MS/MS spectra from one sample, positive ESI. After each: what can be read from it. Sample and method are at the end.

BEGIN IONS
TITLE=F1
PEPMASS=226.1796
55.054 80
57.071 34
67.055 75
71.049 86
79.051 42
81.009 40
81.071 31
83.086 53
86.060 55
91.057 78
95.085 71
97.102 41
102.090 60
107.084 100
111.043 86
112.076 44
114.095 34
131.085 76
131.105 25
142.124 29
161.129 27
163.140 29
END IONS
Ion formula probably C13H24NO2+. Observed at 112.5 min.
Peak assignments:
- 131.085: C10H11+ (loss of C3H13NO2)
- 112.076: C6H10NO+
- 111.043: C6H7O2+
- 97.102: C7H13+
- 95.085: C7H11+
- 86.060: C4H8NO+
- 83.086: C6H11+
- 71.049: C4H7O+
- 67.055: C5H7+
- 55.054: C4H7+

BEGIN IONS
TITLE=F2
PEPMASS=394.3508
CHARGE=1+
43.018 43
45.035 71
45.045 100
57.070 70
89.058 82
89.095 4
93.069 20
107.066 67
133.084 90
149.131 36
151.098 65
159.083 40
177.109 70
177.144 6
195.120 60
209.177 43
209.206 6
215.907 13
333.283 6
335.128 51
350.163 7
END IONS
Low-mass fragments fit 93.069 C7H9+, 57.070 C4H9+, 43.018 C2H3O+. Observed at 110.5 min.

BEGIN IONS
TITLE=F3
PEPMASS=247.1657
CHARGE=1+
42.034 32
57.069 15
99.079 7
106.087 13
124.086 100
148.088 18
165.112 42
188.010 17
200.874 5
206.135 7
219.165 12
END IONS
Ion formula probably C12H19N6+. Another ion of the same compound would help confirm this. Observed at 110.4 min.

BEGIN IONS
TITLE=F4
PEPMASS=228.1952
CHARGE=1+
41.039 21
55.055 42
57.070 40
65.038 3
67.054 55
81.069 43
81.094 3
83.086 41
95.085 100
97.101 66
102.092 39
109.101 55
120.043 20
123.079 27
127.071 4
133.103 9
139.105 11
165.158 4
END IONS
Ion C13H26NO2+, likely [M+H]+ of C13H25NO2; structure open. This scan alone may not settle the call. Observed at 112.6 min.
Peak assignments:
- 123.079: C8H11O+
- 109.101: C8H13+
- 102.092: C5H12NO+
- 97.101: C7H13+
- 95.085: C7H11+
- 83.086: C6H11+
- 81.069: C6H9+
- 67.054: C5H7+
- 57.070: C4H9+
- 55.055: C4H7+
- 41.039: C3H5+

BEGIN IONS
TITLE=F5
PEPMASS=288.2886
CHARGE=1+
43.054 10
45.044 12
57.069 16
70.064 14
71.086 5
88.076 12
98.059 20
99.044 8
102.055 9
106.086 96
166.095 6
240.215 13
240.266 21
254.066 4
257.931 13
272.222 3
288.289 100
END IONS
Ion formula C17H38NO2+; adduct and structure open. Observed at 110.4 min.
Peak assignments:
- 288.289: C17H38NO2+ precursor
- 106.086: C4H12NO2+
- 88.076: C4H10NO+
- 71.086: C5H11+
- 70.064: C4H8N+
- 57.069: C4H9+
- 43.054: C3H7+
Chance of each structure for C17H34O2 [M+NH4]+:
- Methyl hexadecanoate, CCCCCCCCCCCCCCCC(=O)OC: 0.29
- FA 17:0, CCCCCCCCCCCCCCCCC(=O)O: 0.04
- something else: 0.67

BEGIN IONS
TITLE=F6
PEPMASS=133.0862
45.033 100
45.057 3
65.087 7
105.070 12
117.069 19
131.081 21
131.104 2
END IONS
Ion C6H13O3+, likely [M+H]+ of C6H12O3; structure open. Observed at 112.1 min.
Peak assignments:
- 45.033: C2H5O+ (loss of C4H8O2)
Chance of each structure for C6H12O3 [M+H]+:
- Paraldehyde, CC1OC(C)OC(C)O1: 0.35
- something else: 0.65

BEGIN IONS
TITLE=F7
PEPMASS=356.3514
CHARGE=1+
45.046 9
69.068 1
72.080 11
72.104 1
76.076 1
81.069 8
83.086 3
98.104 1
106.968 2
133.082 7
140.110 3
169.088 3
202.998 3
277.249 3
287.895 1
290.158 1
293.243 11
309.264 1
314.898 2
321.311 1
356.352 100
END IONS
Ion formula probably C22H46NO2+. Observed at 108.1 min.

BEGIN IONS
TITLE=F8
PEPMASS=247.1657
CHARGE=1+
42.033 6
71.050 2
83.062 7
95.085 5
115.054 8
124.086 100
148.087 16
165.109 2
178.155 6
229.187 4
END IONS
Ion formula probably C12H19N6+. Observed at 112.2 min.
Peak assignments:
- 148.087: C8H10N3+ (loss of C4H9N3)
- 124.086: C6H10N3+
- 95.085: C7H11+
- 42.033: C2H4N+

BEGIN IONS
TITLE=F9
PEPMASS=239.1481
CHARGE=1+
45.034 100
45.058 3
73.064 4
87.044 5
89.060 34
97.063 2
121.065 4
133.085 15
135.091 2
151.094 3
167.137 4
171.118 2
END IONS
[M+H]+ of C10H22O6; probably pentaethylene glycol, OCCOCCOCCOCCOCCO or a near isomer. Class: Organooxygen compounds. Observed at 109.8 min.
Peak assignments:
- 121.065: C8H9O+
- 89.060: C4H9O2+
- 87.044: C4H7O2+
- 45.034: C2H5O+
Chance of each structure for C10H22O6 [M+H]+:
- pentaethylene glycol, OCCOCCOCCOCCOCCO: 0.32
- something else: 0.68

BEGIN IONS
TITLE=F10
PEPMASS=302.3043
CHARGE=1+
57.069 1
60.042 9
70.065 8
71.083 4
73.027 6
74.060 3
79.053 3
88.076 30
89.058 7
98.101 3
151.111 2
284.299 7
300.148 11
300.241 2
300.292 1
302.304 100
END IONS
Ion formula C18H40NO2+; adduct and structure open. Class: Fatty Acyls. Observed at 108.1 min.
Peak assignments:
- 302.304: C18H40NO2+ precursor
- 88.076: C4H10NO+
- 74.060: C3H8NO+
- 70.065: C4H8N+
- 57.069: C4H9+
Chance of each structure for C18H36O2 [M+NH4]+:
- stearic acid, CCCCCCCCCCCCCCCCCC(=O)O: 0.30
- something else: 0.70

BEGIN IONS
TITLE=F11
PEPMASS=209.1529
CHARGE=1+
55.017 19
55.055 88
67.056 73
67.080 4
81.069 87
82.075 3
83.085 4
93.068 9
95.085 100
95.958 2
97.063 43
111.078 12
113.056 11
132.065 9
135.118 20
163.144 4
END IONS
Ion formula C13H21O2+; adduct and structure open. This scan alone may not settle the call. Observed at 108.2 min.

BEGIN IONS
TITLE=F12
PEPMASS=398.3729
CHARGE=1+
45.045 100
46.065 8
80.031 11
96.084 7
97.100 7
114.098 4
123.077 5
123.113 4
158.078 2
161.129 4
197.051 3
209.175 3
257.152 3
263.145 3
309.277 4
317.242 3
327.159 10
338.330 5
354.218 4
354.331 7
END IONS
Tentative formulas, best first: C23H48N3O2+ (score 0.09, explains 32%). Low-mass fragments fit 46.065 C2H8N+. Observed at 111.4 min.

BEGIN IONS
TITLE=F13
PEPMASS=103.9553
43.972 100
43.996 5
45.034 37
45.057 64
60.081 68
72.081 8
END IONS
Unassigned. Observed at 109.6 min.

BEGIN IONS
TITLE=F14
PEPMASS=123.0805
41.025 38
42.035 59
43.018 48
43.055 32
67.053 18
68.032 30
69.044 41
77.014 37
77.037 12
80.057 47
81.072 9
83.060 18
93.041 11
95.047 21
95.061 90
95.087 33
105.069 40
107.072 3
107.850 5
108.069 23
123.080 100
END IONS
Ion formula probably C8H11O+. Observed at 109.2 min.

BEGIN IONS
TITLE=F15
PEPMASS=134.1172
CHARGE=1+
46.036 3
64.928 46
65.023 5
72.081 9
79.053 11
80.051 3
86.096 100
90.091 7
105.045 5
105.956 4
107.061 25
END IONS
Ion formula probably C6H16NO2+. This spectrum alone may not be enough to confirm it. Observed at 112.0 min.
Peak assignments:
- 90.091: C4H12NO+ (loss of C2H4O)
- 86.096: C5H12N+ (loss of CH4O2)
- 72.081: C4H10N+ (loss of C2H6O2)

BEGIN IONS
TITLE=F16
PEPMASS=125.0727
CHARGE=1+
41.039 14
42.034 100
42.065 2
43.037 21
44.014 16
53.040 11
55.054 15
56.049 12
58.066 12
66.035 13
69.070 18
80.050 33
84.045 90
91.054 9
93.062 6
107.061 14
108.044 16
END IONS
Low-mass fragments fit 84.045 C4H6NO+, 80.050 C5H6N+, 69.070 C5H9+, 56.049 C3H6N+, 42.034 C2H4N+, 41.039 C3H5+. Observed at 110.1 min.

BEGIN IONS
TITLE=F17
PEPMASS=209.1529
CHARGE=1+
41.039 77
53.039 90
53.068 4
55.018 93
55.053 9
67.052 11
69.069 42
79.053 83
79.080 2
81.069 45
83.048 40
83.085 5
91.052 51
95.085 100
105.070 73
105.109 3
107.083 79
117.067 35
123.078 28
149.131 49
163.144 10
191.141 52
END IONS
Ion C13H21O2+, likely [M+H]+ of C13H20O2; structure open. Observed at 110.0 min.
Peak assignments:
- 105.070: C8H9+
- 95.085: C7H11+
- 83.085: C6H11+
- 83.048: C5H7O+
- 81.069: C6H9+
- 79.053: C6H7+
- 69.069: C5H9+
- 55.053: C4H7+
- 55.018: C3H3O+
- 53.039: C4H5+
- 41.039: C3H5+

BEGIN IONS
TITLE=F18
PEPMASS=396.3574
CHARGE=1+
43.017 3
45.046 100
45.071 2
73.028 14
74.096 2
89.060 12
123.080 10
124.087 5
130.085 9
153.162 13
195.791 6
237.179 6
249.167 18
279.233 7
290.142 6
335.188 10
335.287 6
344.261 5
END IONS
Tentative formulas, best first: C23H46N3O2+ (score 0.15, explains 45%). Low-mass fragments fit 89.060 C4H9O2+, 73.028 C3H5O2+. Observed at 109.9 min.

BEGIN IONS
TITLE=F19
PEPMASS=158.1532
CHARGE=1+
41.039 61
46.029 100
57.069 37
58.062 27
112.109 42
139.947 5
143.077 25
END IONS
Ion formula probably C9H20NO+. This scan alone may not settle the call. Observed at 112.6 min.
Peak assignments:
- 46.029: CH4NO+
- 41.039: C3H5+

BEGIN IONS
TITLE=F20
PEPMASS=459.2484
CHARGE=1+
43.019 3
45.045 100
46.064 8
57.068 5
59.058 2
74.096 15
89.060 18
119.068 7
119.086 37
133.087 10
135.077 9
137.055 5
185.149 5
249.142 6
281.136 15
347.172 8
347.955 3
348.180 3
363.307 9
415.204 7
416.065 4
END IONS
Low-mass fragments fit 119.086 C9H11+, 89.060 C4H9O2+, 74.096 C4H12N+. Observed at 108.0 min.

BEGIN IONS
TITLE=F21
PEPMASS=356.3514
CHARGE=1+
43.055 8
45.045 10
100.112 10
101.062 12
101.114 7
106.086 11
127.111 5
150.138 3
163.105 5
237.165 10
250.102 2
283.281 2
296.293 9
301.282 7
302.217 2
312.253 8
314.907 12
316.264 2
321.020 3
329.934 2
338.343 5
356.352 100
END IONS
Ion formula probably C22H46NO2+. Observed at 110.5 min.

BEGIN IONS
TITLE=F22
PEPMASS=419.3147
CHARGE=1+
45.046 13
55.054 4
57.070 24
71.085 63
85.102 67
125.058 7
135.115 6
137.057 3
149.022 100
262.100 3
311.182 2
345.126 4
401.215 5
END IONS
Ion formula C26H43O4+; adduct and structure open. Class: Benzene and substituted derivatives. This scan alone may not settle the call. Observed at 110.9 min.
Peak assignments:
- 85.102: C6H13+
- 71.085: C5H11+
- 57.070: C4H9+
- 55.054: C4H7+

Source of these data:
Organism: Homo sapiens
Mass spectrometer: 6545 Q-TOF LC/MS
Sample metadata: dose: 2 uL injection
Data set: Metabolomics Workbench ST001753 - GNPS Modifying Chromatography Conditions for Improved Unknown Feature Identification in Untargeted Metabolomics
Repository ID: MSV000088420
